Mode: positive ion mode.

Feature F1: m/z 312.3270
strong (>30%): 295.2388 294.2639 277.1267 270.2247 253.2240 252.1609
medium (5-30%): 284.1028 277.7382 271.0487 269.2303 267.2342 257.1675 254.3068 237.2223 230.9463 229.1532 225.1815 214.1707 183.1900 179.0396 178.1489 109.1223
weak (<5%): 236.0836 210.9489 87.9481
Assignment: Tentative composition C20H42NO+. A better scan would help confirm this. Some main peaks are unassigned, so the spectrum may be mixed. Eluted at 13.5 min.

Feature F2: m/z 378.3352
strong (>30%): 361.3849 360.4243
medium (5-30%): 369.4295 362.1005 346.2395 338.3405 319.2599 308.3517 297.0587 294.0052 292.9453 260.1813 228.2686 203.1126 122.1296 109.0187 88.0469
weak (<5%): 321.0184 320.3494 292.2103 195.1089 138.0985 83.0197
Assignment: Tentative composition C22H45NNaO2+. Another ion of the same compound would help confirm this. Some main peaks are unassigned, so the spectrum may be mixed. Eluted at 13.6 min.

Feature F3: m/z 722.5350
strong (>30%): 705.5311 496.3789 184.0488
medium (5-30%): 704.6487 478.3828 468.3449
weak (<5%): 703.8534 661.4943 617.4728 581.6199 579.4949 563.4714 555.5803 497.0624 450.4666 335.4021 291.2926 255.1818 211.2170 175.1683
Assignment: Likely the lipid PS O-32:0 (C38H76NO9P, [M+H]+). A better scan would help confirm this. (p = 0.78). Eluted at 13.7 min.
Peak assignments: m/z 468.3449 C23H51NO6P+ | m/z 496.3789 C25H55NO6P+

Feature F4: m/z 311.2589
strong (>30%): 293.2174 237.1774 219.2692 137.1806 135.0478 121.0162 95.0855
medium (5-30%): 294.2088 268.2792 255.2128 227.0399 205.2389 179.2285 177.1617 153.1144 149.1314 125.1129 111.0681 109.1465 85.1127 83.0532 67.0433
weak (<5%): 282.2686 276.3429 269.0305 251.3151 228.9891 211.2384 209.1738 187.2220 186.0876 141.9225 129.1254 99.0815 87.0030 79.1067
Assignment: Tentative composition C19H35O3+. Some main peaks are unassigned, so the spectrum may be mixed. Eluted at 14.0 min.

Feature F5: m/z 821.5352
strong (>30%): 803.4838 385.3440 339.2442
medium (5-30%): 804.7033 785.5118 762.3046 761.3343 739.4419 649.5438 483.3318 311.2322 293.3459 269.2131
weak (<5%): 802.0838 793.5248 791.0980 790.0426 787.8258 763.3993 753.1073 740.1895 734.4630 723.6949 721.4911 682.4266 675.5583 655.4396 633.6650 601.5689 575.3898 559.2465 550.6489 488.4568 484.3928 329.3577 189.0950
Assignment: The ion is C46H78O10P+. A better scan would help confirm this. Eluted at 13.8 min.

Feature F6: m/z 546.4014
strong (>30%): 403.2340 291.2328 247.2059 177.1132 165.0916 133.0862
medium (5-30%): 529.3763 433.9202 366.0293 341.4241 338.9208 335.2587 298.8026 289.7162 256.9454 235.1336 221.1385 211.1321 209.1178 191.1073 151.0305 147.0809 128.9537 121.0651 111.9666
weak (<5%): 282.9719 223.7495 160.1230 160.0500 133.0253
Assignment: Tentatively CCCCCCCCCc1ccc(OCCOCCOCCOCCOCCOCCOCCO)cc1 or a related isomer (C29H52O8, [M+NH4]+). (p = 0.51). Eluted at 13.6 min.
Peak assignments: m/z 121.0651 C8H9O+ | m/z 147.0809 C10H11O+ | m/z 165.0916 C10H13O2+ | m/z 191.1073 C12H15O2+ | m/z 209.1178 C12H17O3+ | m/z 235.1336 C14H19O3+ | m/z 247.2059 C17H27O+ | m/z 291.2328 C19H31O2+ | m/z 403.2340 C20H35O8+ | m/z 529.3763 C29H53O8+ (loss of NH3)
Chance of each structure for C29H52O8 [M+NH4]+: CCCCCCCCCc1ccc(OCCOCCOCCOCCOCCOCCOCCO)cc1: 0.21 | CCCCCCC(C)(C)c1ccc(OCCOCCOCCOCCOCCOCCOCCO)cc1: 0.17 | something else: 0.62

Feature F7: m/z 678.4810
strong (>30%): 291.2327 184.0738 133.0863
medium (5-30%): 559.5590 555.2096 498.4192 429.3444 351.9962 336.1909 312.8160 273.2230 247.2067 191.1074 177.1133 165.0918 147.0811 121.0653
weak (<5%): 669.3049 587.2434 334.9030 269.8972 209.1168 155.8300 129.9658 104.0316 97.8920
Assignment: Low-mass fragments fit 165.0918 C10H13O2+, 133.0863 C6H13O3+, 121.0653 C8H9O+. Often a marker: 133.0863 (polyethylene glycol unit); isomers are possible. Formula: undetermined. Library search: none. Eluted at 13.6 min.

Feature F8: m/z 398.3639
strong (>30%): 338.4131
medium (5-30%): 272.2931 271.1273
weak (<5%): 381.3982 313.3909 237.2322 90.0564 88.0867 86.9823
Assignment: Tentative composition C24H48NO3+. A better scan would help confirm this. Some main peaks are unassigned, so the spectrum may be mixed. Eluted at 13.4 min.

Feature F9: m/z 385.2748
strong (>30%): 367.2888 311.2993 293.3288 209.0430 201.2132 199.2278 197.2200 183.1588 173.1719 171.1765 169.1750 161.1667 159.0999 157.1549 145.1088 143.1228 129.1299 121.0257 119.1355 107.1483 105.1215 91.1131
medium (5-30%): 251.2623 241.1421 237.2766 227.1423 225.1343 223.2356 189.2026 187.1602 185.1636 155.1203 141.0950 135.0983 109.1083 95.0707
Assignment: The ion is C25H37O3+. A better scan would help confirm this. Some main peaks are unassigned, so the spectrum may be mixed. Eluted at 13.7 min.

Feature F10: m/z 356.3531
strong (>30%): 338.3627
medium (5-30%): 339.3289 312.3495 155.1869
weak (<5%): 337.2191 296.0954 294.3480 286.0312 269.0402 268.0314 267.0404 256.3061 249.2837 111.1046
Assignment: The ion is C22H46NO2+. Some main peaks are unassigned, so the spectrum may be mixed. Eluted at 14.0 min.

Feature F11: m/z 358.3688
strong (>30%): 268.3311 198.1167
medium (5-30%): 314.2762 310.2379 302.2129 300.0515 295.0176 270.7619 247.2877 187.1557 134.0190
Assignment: Tentative composition C22H48NO2+. Eluted at 13.7 min.

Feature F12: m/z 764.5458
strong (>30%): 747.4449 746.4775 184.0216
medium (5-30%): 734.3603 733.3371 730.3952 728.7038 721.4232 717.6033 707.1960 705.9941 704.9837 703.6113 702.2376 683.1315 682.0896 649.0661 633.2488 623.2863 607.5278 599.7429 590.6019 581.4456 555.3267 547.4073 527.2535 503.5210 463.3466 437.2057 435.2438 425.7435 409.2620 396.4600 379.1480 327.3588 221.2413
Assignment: Tentative composition C40H79NO10P+. Eluted at 14.0 min.

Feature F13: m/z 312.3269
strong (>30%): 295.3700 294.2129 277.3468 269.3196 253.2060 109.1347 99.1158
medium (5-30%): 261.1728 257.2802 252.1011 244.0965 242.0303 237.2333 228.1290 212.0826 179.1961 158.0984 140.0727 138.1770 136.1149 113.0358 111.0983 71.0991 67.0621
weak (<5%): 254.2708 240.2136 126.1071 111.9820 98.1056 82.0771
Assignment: Tentative composition C20H42NO+. Some main peaks are unassigned, so the spectrum may be mixed. Eluted at 13.8 min.

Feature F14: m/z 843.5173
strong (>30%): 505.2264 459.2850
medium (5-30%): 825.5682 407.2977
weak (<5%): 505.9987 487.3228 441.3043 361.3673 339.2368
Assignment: Tentative composition C46H77NaO10P+. A better scan would help confirm this. Some main peaks are unassigned, so the spectrum may be mixed. Eluted at 13.8 min.

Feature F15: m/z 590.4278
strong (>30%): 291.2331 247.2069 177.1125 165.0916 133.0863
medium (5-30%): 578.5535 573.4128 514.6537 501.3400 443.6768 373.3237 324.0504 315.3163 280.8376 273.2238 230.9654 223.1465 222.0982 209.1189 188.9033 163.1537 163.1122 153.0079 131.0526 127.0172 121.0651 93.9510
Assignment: Tentatively CCCCCCCCCc1ccc(OCCOCCOCCOCCOCCOCCOCCOCCO)cc1 or a related isomer (C31H56O9, [M+NH4]+). (p = 0.52). Eluted at 13.4 min.
Peak assignments: m/z 121.0651 C8H9O+ | m/z 163.1122 C11H15O+ | m/z 165.0916 C10H13O2+ | m/z 222.0982 C8H16NO6+ | m/z 247.2069 C17H27O+ | m/z 291.2331 C19H31O2+
Chance of each structure for C31H56O9 [M+NH4]+: CCCCCCCCCc1ccc(OCCOCCOCCOCCOCCOCCOCCOCCO)cc1: 0.33 | CCC(C)CCC(CC)c1ccc(OCCOCCOCCOCCOCCOCCOCCOCCO)cc1: 0.04 | CCCCCCC(C)(C)c1ccc(OCCOCCOCCOCCOCCOCCOCCOCCO)cc1: 0.04 | CCCCC(CCCC)c1ccc(OCCOCCOCCOCCOCCOCCOCCOCCO)cc1: 0.03 | something else: 0.56

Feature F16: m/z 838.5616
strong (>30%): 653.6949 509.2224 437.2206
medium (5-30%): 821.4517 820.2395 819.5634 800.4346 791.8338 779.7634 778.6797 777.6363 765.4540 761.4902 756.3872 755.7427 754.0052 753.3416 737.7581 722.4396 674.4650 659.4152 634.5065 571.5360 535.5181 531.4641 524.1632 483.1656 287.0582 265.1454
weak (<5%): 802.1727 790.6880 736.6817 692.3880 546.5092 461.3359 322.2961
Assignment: Tentative composition C46H81NO10P+. Eluted at 13.7 min.

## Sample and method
Sample origin: Homo sapiens
Mass spectrometer: LTQ Orbitrap Velos
Preparation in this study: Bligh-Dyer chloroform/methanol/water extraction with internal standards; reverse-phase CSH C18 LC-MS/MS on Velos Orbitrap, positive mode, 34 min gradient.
Material: cells
Strain: HEK293T
Time: 48 h
Study: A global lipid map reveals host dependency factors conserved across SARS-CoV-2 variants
